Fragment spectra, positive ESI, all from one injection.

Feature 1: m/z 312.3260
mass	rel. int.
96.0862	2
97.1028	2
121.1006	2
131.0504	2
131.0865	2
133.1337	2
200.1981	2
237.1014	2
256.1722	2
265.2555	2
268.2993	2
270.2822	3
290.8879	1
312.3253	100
Ion formula probably C20H42NO+. A better scan would help confirm this. Observed at 8.2 min.

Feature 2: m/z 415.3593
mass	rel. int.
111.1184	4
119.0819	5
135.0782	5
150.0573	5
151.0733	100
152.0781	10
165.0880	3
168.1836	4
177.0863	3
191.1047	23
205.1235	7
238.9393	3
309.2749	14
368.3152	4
Ion formula probably C28H47O2+. A better scan would help confirm this. Some main peaks are unassigned, so the spectrum may be mixed. Observed at 7.8 min.

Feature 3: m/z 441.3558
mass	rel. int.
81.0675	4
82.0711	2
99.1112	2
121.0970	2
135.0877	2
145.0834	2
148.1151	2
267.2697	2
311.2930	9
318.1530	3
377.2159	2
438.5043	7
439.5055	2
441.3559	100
Ion formula probably C26H49O5+. A better scan would help confirm this. Observed at 7.9 min.

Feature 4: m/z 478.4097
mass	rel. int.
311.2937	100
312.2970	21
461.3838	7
Composition C26H56NO6+; not identified further. Some main peaks are unassigned, so the spectrum may be mixed. Observed at 8.2 min.

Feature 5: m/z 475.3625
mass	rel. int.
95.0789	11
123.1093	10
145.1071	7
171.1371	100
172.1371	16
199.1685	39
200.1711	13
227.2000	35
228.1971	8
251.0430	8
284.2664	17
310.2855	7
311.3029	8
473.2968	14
Ion formula probably C26H51O7+. Observed at 7.8 min.
Possible structures for C26H50O7 [M+H]+ (probability): 2-[2-[2-(2-octanoyloxyethoxy)ethoxy]ethoxy]ethyl decanoate, CCCCCCCCCC(=O)OCCOCCOCCOCCOC(=O)CCCCCCC, p=14%; CCCCCCCCCC(=O)OCCOCCOCCOCCOC(=O)C(CC)CCCC, p=10%; other, p=76%
Peak formulas, by exact mass: 227.2000 C14H27O2+; 199.1685 C12H23O2+; 171.1371 C10H19O2+

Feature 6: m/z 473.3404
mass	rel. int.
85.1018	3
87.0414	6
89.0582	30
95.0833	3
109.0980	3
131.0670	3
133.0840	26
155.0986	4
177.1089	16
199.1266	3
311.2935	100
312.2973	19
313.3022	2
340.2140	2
Tentatively Phylloquinone, CC(=CCC1=C(C)C(=O)c2ccccc2C1=O)CCCC(C)CCCC(C)CCCC(C)C or a related isomer (C31H46O2, [M+Na]+). A better scan would help confirm this. Observed at 7.9 min.
Possible structures for C31H46O2 [M+Na]+ (probability): Phylloquinone, CC(=CCC1=C(C)C(=O)c2ccccc2C1=O)CCCC(C)CCCC(C)CCCC(C)C, p=53%; other, p=47%
Peak formulas, by exact mass: 311.2935 C20H39O2+

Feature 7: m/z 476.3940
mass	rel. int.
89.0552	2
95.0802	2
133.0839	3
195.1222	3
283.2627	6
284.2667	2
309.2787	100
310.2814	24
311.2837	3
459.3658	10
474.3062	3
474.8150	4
Composition C26H54NO6+; not identified further. Some main peaks are unassigned, so the spectrum may be mixed. Observed at 7.7 min.

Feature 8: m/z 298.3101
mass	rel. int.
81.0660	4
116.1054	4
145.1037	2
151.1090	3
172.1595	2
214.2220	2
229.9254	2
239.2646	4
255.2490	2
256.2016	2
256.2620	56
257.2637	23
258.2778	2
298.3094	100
C19H40NO+; most likely C19H39NO as [M+H]+. No structure assigned. A better scan would help confirm this. Observed at 7.9 min.
Peak formulas, by exact mass: 298.3094 C19H40NO+ precursor; 256.2620 C16H34NO+

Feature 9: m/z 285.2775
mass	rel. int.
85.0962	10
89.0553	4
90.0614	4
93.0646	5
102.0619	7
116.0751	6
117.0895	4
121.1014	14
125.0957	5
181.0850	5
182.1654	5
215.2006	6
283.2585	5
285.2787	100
Composition C18H37O2+; not identified further. A better scan would help confirm this. Observed at 8.1 min.

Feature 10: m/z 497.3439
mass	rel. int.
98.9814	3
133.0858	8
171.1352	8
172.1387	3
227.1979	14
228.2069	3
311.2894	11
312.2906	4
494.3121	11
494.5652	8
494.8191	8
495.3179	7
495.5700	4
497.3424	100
Small ions: 133.0858 C6H13O3+. Often a marker: 133.0858 (polyethylene glycol unit); isomers are possible. No confident formula. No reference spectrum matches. Observed at 7.8 min.

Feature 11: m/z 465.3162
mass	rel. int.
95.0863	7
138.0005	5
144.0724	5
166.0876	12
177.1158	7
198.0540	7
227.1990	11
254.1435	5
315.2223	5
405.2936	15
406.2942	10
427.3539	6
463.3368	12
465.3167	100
Ion formula probably C25H46NaO6+. A better scan would help confirm this. Observed at 7.7 min.

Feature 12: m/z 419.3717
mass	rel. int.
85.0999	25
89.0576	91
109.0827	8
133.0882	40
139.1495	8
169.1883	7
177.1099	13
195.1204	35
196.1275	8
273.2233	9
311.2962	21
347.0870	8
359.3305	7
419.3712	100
Ion formula probably C24H51O5+. A better scan would help confirm this. Some main peaks are unassigned, so the spectrum may be mixed. Observed at 7.9 min.

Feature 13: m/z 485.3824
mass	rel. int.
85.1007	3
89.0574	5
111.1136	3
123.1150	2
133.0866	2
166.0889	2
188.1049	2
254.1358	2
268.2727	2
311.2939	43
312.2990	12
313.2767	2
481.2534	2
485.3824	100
Ion formula probably C28H53O6+. A better scan would help confirm this. Observed at 7.9 min.
Peak formulas, by exact mass: 485.3824 C28H53O6+ precursor; 311.2939 C20H39O2+; 85.1007 C6H13+

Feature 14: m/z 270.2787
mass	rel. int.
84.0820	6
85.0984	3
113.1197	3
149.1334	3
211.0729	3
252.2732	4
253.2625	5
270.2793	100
Ion formula probably C17H36NO+. A better scan would help confirm this. Observed at 8.1 min.

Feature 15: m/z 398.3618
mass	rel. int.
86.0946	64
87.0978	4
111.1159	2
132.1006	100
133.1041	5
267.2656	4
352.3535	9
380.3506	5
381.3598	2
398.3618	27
Composition C24H48NO3+; not identified further. A better scan would help confirm this. Observed at 8.0 min.

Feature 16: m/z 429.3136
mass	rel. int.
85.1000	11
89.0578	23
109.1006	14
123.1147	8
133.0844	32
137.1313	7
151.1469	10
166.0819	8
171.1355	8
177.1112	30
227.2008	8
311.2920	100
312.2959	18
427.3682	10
Ion formula probably C26H41N2O3+. A better scan would help confirm this. Observed at 7.9 min.

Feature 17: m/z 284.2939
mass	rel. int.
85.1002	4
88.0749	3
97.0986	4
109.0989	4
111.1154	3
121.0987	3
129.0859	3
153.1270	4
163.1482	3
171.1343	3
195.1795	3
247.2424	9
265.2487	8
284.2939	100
Ion formula probably C18H38NO+. Observed at 7.7 min.

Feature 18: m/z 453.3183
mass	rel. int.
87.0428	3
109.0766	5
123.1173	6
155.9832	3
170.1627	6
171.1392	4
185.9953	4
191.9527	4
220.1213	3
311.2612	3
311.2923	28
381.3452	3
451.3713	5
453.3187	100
Ion formula probably C24H46NaO6+. A better scan would help confirm this. Observed at 8.0 min.

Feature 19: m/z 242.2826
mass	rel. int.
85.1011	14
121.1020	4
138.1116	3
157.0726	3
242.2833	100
Composition C16H36N+; not identified further. A better scan would help confirm this. Observed at 8.2 min.
Peak formulas, by exact mass: 242.2833 C16H36N+ precursor; 85.1011 C6H13+

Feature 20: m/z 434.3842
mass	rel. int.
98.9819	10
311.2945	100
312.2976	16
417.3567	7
Composition C24H52NO5+; not identified further. Some main peaks are unassigned, so the spectrum may be mixed. Observed at 8.2 min.

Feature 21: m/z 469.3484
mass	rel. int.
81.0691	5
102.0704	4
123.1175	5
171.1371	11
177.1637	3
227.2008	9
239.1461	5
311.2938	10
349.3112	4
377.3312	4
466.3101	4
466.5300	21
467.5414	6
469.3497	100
Small ions: 123.1175 C9H15+, 81.0691 C6H9+. No confident formula. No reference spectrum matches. Observed at 7.9 min.

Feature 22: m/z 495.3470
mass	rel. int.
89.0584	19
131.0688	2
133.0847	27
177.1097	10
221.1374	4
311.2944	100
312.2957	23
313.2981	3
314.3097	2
Ion formula probably C30H48NaO4+. This ion alone may not settle the call. Observed at 7.9 min.
Peak formulas, by exact mass: 311.2944 C20H39O2+

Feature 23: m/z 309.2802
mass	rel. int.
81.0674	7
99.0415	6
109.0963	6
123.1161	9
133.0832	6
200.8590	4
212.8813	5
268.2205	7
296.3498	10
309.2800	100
Ion formula probably C20H37O2+. A better scan would help confirm this. Observed at 7.7 min.

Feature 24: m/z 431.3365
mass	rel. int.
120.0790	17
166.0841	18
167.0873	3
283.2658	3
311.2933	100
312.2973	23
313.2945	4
Ranked ion formulas (unconfirmed): C24H47O6+, score 0.47. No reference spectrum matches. Observed at 8.0 min.

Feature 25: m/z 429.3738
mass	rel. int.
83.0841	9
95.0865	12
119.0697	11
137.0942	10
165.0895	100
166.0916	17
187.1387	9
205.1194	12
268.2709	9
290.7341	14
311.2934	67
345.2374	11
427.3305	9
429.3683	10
Ion formula probably C29H49O2+. A better scan would help confirm this. Observed at 8.1 min.

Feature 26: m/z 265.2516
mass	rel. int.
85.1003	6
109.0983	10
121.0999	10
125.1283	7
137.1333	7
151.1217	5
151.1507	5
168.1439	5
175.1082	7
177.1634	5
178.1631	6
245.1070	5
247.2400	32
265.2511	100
Composition C18H33O+; not identified further. Observed at 7.7 min.

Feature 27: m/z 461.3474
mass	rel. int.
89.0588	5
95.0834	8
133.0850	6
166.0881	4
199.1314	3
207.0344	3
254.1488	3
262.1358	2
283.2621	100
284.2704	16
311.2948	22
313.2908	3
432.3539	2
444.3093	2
Ion formula probably C25H49O7+. A better scan would help confirm this. Observed at 8.0 min.
Possible structures for C25H48O7 [M+H]+ (probability): CCCCCCCCCCCCCCCC(=O)OCCOCCOCCOCC(=O)OC, p=9%; CCCCCCCCCCCCCCCC(=O)OCCOCCOCCOCCC(=O)O, p=7%; other, p=84%
Peak formulas, by exact mass: 311.2948 C20H39O2+; 283.2621 C18H35O2+

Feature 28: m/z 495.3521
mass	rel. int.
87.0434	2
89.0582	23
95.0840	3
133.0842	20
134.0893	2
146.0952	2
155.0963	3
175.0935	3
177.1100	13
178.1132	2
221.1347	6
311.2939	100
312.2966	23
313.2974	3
Ion formula probably C24H52N2O6P+. A better scan would help confirm this. Observed at 7.9 min.
Peak formulas, by exact mass: 311.2939 C20H39O2+

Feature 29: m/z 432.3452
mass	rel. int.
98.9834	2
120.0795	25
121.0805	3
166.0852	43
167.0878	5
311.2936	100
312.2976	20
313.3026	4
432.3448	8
C27H46NO3+; most likely C27H45NO3 as [M+H]+. No structure assigned. A better scan would help confirm this. Observed at 8.0 min.
Peak formulas, by exact mass: 432.3448 C27H46NO3+ precursor; 311.2936 C20H39O2+; 166.0852 C9H12NO2+

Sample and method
Sample origin: Homo sapiens
Acquired on: maXis impact HD
Sample: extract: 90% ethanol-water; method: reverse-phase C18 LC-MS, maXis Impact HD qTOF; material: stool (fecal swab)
Dataset: American Gut Phase 1 - Metabolomics
Accession: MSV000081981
